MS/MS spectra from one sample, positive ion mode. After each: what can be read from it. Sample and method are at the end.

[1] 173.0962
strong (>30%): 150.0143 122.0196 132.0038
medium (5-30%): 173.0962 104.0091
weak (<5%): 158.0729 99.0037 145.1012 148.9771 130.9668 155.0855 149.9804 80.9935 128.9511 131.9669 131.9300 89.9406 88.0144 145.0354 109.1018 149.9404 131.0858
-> The ion is C12H13O+. May be an in-source fragment. Some main peaks are unassigned, so the spectrum may be mixed. tR 8.5 min.

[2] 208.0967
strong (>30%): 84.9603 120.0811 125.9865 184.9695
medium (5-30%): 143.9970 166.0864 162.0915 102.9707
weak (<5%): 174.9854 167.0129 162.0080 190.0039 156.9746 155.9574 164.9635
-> C11H13NO3, seen as [M+H]+; assigned to N-acetylphenylalanine, CC(=O)NC(Cc1ccccc1)C(=O)O. Some main peaks are unassigned, so the spectrum may be mixed. tR 8.6 min.

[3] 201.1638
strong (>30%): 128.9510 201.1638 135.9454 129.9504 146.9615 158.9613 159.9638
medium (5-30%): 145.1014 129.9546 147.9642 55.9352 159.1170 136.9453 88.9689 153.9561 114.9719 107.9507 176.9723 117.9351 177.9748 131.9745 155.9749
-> Reads as inorganic or metal-containing ion. (p = 0.80). tR 8.6 min.

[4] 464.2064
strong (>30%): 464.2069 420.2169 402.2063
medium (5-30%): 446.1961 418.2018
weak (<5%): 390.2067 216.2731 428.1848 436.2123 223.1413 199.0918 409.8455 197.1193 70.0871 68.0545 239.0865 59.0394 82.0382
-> Best ion formula, uncertain: C27H30NO6+. tR 8.7 min.

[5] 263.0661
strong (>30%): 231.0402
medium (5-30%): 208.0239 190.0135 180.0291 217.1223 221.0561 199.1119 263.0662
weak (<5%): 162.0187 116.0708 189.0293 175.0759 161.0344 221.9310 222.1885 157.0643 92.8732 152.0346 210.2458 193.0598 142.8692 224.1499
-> Best ion formula, uncertain: C12H11N2O5+. (p = 0.76). tR 8.7 min.
Fragment ions: 180.0291: C8H6NO4+ (C4H5NO lost) | 208.0239: C9H6NO5+ (C3H5N lost) | 221.0561: C10H9N2O4+ (C2H2O lost) | 231.0402: C11H7N2O4+ (CH4O lost) | 263.0662: C12H11N2O5+ (precursor)

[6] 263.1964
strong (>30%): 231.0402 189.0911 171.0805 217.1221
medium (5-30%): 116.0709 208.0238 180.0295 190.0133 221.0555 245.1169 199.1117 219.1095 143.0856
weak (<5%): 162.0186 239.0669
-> Low-mass fragments fit 116.0709 C5H10NO2+. tR 8.7 min.

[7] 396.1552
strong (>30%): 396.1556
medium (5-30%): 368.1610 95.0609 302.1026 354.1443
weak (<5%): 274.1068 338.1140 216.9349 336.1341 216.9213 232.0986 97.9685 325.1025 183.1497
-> Losses from the precursor: CO to 368.1610. Low-mass fragments fit 95.0609 C5H7N2+. tR 8.8 min.

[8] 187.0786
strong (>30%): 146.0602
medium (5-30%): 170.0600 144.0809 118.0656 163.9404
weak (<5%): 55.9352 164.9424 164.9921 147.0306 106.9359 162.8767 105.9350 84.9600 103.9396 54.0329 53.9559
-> No annotation. tR 8.9 min.

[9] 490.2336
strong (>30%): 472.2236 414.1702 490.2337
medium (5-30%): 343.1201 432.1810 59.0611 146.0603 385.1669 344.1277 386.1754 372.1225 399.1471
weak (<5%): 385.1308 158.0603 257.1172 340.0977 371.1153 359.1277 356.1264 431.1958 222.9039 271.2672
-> Best ion formula, uncertain: C28H32N3O5+. (p = 0.59). tR 8.9 min.
Fragment ions: 59.0611: C2H7N2+ | 146.0603: C9H8NO+ | 386.1754: C25H24NO3+ | 414.1702: C26H24NO4+ (C2H8N2O lost) | 432.1810: C26H26NO5+ (C2H6N2 lost) | 472.2236: C28H30N3O4+ (H2O lost) | 490.2337: C28H32N3O5+ (precursor)

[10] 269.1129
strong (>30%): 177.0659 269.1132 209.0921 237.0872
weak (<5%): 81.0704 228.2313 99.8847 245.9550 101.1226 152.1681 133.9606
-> Ion C12H17N2O5+, likely [M+H]+ of C12H16N2O5; structure open. (p = 0.78). tR 8.9 min.
Structure candidates for C12H16N2O5 [M+H]+, most likely first: COC(=O)C1CC(OC)CN1C(=O)c1cc(C)on1 0.12 | not listed 0.88
Fragment ions: 177.0659: C9H9N2O2+ (C3H8O3 lost) | 209.0921: C10H13N2O3+ (C2H4O2 lost) | 237.0872: C11H13N2O4+ (CH4O lost) | 269.1132: C12H17N2O5+ (precursor)

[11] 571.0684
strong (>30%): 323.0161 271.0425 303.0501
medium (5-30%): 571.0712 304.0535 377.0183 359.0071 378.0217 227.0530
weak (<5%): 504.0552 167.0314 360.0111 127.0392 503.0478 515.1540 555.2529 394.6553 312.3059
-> Ion C24H20NaO15+, likely [M+Na]+ of C24H20O15; structure open. tR 8.9 min.

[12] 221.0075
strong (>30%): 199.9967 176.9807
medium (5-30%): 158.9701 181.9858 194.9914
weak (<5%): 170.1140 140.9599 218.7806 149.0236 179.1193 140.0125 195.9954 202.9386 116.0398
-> Reads as inorganic or metal-containing ion. (p = 0.80). tR 8.9 min.

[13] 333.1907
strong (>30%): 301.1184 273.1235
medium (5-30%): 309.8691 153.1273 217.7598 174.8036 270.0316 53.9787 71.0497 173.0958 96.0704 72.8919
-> Losses from the precursor: C6H12O6 to 153.1273. Low-mass fragments fit 71.0497 C4H7O+. tR 8.9 min.

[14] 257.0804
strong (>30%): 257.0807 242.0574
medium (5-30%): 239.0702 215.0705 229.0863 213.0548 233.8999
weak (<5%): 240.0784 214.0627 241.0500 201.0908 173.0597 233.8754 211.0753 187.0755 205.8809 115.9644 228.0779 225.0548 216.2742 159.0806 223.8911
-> Ion C15H13O4+, likely [M+H]+ of C15H12O4; structure open. (p = 0.74). tR 9.1 min.
Fragment ions: 173.0597: C11H9O2+ (C4H4O2 lost) | 211.0753: C14H11O2+ (CH2O2 lost) | 213.0548: C13H9O3+ (C2H4O lost) | 215.0705: C13H11O3+ (C2H2O lost) | 229.0863: C14H13O3+ (CO lost) | 241.0500: C14H9O4+ (CH4 lost) | 242.0574: C14H10O4+• | 257.0807: C15H13O4+ (precursor)

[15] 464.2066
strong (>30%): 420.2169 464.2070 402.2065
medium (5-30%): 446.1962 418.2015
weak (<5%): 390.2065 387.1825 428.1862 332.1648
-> Best ion formula, uncertain: C27H30NO6+. tR 9.1 min.

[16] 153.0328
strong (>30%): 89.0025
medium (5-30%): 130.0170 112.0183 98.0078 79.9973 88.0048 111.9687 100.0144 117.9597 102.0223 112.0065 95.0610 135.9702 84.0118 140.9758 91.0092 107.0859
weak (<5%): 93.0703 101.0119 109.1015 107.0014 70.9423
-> Not annotated. tR 9.1 min.

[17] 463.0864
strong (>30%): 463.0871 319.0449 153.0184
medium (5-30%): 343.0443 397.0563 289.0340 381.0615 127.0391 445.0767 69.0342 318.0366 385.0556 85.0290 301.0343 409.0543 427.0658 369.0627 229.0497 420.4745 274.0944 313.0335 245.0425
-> The ion is C21H19O12+. (p = 1.00). tR 9.2 min.
Fragment ions: 69.0342: C4H5O+ | 85.0290: C4H5O2+ | 127.0391: C6H7O3+ | 153.0184: C7H5O4+ | 229.0497: C13H9O4+ | 301.0343: C15H9O7+ | 369.0627: C19H13O8+ (C2H6O4 lost) | 381.0615: C20H13O8+ (CH6O4 lost) | 385.0556: C19H13O9+ (C2H6O3 lost) | 397.0563: C20H13O9+ (CH6O3 lost) | 445.0767: C21H17O11+ (H2O lost) | 463.0871: C21H19O12+ (precursor)

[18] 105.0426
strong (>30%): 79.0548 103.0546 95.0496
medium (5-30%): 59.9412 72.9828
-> Unassigned. tR 9.5 min.

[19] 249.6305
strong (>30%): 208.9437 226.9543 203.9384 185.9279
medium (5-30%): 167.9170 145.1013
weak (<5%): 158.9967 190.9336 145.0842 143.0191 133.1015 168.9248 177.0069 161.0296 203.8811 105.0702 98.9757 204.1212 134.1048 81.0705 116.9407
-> Reads as inorganic or metal-containing ion. (p = 0.65). tR 9.5 min.

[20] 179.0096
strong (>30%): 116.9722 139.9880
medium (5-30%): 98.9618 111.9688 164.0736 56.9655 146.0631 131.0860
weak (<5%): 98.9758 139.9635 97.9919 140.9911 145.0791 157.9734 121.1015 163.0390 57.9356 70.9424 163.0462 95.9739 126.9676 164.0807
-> Reads as inorganic or metal-containing ion. (p = 0.80). tR 9.6 min.

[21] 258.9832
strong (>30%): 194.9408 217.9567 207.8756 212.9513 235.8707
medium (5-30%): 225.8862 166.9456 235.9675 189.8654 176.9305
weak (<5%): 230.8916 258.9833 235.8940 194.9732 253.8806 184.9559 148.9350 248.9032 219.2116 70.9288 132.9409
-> Reads as inorganic or metal-containing ion. (p = 0.80). tR 9.7 min.

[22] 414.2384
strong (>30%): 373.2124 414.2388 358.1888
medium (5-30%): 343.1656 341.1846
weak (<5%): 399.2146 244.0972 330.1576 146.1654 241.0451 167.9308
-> Ranked ion formulas (unconfirmed): C23H32N3O4+ 0.88. The first would be C23H31N3O4 as [M+H]+. If C23H32N3O4+: fragment formulas: 373.2124 C21H29N2O4+, 343.1656 C19H23N2O4+. tR 9.8 min.

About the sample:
Species: Gossypium
Instrument: Q Exactive
Preparation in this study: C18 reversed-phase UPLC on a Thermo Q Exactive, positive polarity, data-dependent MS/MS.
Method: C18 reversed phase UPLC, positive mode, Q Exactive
Material: cotton leaves
Dataset: Massive Cotton pos gutcontent faeces
